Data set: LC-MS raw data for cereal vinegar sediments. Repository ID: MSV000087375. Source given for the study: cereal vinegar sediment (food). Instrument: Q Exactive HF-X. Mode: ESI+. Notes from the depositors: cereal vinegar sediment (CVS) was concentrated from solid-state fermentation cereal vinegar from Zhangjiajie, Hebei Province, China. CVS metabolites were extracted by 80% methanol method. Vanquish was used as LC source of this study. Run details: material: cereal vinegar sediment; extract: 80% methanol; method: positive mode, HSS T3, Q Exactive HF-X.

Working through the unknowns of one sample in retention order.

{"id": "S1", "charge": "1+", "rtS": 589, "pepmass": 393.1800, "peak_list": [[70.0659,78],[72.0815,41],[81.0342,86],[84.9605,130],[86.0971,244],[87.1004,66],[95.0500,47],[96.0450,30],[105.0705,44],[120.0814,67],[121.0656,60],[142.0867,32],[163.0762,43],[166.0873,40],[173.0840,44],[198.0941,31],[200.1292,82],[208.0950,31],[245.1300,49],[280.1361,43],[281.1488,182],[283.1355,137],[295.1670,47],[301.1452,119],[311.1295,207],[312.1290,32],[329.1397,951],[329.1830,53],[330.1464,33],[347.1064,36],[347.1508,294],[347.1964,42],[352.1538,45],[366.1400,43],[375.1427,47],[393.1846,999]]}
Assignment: Small ions: 121.0656 C8H9O+, 120.0814 C8H10N+, 86.0971 C5H12N+, 81.0342 C5H5O+, 70.0659 C4H8N+.

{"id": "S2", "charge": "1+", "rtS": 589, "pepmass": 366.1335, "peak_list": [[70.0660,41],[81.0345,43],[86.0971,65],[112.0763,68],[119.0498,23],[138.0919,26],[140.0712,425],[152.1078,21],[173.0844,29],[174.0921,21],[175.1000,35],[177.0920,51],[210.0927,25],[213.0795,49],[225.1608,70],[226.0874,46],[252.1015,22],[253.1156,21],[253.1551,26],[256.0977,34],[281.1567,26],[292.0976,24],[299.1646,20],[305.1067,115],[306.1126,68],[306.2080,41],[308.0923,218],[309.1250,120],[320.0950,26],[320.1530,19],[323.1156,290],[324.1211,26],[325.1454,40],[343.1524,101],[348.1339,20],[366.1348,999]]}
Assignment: Likely metal adduct ion. Estimated probability 0.53.

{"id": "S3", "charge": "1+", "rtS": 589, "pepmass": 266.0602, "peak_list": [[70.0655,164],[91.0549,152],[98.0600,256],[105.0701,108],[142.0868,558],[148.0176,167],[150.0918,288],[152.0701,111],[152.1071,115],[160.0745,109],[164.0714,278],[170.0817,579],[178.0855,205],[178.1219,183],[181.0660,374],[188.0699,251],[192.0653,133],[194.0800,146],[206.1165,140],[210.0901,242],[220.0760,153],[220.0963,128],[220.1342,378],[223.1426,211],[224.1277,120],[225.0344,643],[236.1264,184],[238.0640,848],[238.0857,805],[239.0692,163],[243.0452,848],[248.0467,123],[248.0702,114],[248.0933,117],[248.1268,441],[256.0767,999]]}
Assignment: Small ions: 150.0918 C9H12NO+, 105.0701 C8H9+, 91.0549 C7H7+, 70.0655 C4H8N+.

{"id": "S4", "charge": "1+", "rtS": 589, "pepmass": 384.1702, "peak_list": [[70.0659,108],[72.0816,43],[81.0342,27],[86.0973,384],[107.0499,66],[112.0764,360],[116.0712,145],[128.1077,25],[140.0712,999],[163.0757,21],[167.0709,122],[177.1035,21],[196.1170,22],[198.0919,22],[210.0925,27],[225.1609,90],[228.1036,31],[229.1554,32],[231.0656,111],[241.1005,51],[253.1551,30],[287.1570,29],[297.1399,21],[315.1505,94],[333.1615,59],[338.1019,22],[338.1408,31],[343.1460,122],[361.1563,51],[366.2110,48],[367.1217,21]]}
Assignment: Small ions: 140.0712 C7H10NO2+, 116.0712 C5H10NO2+, 112.0764 C6H10NO+, 107.0499 C7H7O+, 86.0973 C5H12N+, 70.0659 C4H8N+.

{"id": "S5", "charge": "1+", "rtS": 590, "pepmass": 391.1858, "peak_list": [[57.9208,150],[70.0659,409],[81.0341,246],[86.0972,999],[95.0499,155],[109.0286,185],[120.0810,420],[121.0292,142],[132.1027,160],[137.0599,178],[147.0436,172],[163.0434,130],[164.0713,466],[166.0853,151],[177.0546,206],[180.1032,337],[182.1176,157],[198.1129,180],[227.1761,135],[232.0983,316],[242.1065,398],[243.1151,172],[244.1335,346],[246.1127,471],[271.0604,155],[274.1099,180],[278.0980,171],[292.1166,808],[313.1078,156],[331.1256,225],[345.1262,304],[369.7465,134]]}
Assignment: Small ions: 132.1027 C6H14NO2+, 120.0810 C8H10N+, 109.0286 C6H5O2+, 95.0499 C6H7O+, 86.0972 C5H12N+, 81.0341 C5H5O+, 70.0659 C4H8N+.

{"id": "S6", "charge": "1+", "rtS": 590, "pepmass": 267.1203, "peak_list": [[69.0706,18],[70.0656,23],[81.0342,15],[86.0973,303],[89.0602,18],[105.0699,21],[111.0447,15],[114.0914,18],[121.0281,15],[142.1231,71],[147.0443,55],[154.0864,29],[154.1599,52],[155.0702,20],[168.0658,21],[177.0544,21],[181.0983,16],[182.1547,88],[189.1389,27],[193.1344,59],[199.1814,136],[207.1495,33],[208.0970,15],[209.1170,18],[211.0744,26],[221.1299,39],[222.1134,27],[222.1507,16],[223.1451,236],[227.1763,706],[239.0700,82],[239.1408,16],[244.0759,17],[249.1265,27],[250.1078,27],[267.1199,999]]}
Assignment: Unknown.

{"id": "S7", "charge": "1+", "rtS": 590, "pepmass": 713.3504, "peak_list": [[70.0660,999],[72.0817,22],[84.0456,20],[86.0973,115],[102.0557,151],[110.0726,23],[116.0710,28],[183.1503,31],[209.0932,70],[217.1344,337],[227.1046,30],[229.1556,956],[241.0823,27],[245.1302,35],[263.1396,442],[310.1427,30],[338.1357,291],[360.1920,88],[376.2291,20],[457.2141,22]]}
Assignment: Small ions: 102.0557 C4H8NO2+, 86.0973 C5H12N+, 70.0660 C4H8N+.

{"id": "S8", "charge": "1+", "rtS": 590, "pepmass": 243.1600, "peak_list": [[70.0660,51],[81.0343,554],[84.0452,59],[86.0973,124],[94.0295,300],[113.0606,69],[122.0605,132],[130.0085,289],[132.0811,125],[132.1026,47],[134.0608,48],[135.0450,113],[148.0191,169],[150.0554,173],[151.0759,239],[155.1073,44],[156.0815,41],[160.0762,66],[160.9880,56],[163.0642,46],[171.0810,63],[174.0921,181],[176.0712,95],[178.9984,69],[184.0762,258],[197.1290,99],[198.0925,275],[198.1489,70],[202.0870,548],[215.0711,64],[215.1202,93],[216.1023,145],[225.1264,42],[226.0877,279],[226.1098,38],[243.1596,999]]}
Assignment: Small ions: 156.0815 C11H10N+, 155.1073 C9H15O2+, 132.0811 C9H10N+, 113.0606 C6H9O2+, 86.0973 C5H12N+, 81.0343 C5H5O+, 70.0660 C4H8N+.

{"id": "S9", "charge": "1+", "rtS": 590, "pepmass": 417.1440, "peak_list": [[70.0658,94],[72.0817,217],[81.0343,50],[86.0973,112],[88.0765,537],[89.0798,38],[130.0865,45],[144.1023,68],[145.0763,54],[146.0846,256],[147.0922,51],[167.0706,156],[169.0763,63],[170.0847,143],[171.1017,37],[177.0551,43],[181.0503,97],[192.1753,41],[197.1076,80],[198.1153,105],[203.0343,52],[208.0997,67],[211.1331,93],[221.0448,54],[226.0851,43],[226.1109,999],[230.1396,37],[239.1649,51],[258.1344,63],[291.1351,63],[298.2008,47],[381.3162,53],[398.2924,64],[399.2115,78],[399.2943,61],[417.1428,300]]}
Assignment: Candidate ion formulas, none certain: C24H21N2O5+ (score 0.81, explains 86%). Top candidate: [M+H]+ of C24H20N2O5. Under C24H21N2O5+: fragments: 221.0448 C11H9O5+, 203.0343 C11H7O4+, 197.1076 C13H13N2+, 181.0503 C9H9O4+, 177.0551 C10H9O3+, 169.0763 C11H9N2+, 167.0706 C9H11O3+, 147.0922 C9H11N2+, 145.0763 C9H9N2+, 130.0865 C6H12NO2+, 88.0765 C4H10NO+, 81.0343 C5H5O+, 72.0817 C4H10N+, 70.0658 C4H8N+.

{"id": "S10", "charge": "1+", "rtS": 590, "pepmass": 284.1032, "peak_list": [[70.0660,30],[72.0816,21],[84.0451,48,"C4H6NO+"],[86.0970,37],[88.0764,33],[121.0288,54,"C7H5O2+"],[130.0866,69],[136.0763,87,"C8H10NO+"],[137.0602,92,"C8H9O2+"],[144.1021,74],[147.0450,27],[170.0980,37],[185.0715,218,"C11H9N2O+ (C4H5NO2 lost)"],[192.1386,104],[195.0559,129,"C12H7N2O+ (C3H7NO2 lost)"],[196.0979,21],[206.1190,20],[213.0665,999,"C12H9N2O2+ (C3H5NO lost)"],[214.0700,52],[220.1350,38],[238.0996,159],[238.1441,109],[253.0866,40],[256.0985,29],[266.1412,30]]}
Assignment: [M+H]+ of C15H13N3O3; a weak lead is 2-(9H-pyrido[3,4-b]indole-3-carbonylamino)propanoic acid, CC(NC(=O)c1cc2c(cn1)[nH]c1ccccc12)C(=O)O or something close to it. Estimated probability 0.52.
Candidates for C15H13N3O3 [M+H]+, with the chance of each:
  2-(9H-pyrido[3,4-b]indole-3-carbonylamino)propanoic acid, CC(NC(=O)c1cc2c(cn1)[nH]c1ccccc12)C(=O)O: 0.37
  none of these: 0.63

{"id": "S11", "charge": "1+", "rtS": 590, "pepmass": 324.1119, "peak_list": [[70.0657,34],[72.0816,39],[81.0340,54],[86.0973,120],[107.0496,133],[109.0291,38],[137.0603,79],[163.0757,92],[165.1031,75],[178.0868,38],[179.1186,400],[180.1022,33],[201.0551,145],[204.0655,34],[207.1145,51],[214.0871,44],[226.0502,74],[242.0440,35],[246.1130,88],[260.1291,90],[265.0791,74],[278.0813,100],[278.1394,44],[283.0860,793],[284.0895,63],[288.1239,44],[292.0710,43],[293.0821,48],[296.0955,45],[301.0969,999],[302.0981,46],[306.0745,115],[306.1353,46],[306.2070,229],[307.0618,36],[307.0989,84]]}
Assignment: Likely metal adduct ion. Estimated probability 0.56.

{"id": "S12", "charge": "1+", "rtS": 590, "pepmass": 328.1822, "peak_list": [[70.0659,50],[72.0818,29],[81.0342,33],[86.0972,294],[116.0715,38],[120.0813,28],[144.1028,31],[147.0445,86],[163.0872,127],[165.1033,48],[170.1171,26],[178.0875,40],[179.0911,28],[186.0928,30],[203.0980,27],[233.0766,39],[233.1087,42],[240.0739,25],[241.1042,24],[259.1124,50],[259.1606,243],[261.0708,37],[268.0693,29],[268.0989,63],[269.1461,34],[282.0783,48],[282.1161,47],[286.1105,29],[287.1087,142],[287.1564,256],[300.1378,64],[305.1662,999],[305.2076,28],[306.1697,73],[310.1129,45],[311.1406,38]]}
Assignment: Small ions: 86.0972 C5H12N+, 70.0659 C4H8N+.

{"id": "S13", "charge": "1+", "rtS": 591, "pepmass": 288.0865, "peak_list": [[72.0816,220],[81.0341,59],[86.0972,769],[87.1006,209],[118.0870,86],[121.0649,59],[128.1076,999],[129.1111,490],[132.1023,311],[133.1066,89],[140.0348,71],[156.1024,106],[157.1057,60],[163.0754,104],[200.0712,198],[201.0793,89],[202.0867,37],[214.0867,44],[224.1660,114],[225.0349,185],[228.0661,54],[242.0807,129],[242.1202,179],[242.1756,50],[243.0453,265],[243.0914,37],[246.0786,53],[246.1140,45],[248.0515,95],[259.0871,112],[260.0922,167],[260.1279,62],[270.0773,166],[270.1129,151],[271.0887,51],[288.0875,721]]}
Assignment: Ion C15H14NO5+, likely [M+H]+ of C15H13NO5; structure open.

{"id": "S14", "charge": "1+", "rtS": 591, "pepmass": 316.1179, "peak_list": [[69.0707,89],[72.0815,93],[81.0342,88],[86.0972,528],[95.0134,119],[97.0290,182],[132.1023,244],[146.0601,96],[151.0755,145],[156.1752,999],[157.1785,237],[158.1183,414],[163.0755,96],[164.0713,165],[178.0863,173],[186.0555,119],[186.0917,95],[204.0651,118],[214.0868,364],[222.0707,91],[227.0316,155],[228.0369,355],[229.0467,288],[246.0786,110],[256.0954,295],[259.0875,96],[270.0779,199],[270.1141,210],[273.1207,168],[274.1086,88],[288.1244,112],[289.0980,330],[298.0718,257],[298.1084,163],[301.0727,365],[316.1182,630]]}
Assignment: Ion formula probably C17H18NO5+.

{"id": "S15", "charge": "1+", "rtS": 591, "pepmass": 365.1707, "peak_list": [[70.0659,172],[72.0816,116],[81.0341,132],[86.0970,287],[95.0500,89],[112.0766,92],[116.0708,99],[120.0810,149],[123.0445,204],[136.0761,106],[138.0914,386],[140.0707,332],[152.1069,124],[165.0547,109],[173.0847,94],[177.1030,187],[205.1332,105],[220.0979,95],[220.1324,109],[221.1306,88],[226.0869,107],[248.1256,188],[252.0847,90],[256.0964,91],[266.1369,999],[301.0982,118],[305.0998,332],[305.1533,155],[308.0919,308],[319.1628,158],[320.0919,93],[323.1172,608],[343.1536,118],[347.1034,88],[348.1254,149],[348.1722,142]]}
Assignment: Small ions: 136.0761 C8H10NO+, 123.0445 C7H7O2+, 120.0810 C8H10N+, 116.0708 C5H10NO2+, 112.0766 C6H10NO+, 95.0500 C6H7O+, 86.0970 C5H12N+, 81.0341 C5H5O+, 72.0816 C4H10N+, 70.0659 C4H8N+.

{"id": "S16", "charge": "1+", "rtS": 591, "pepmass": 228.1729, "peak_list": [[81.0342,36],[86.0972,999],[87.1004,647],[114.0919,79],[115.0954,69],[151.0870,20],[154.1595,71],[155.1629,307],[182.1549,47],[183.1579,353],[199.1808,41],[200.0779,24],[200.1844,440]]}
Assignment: Small ions: 154.1595 C10H20N+, 114.0919 C6H12NO+, 86.0972 C5H12N+.
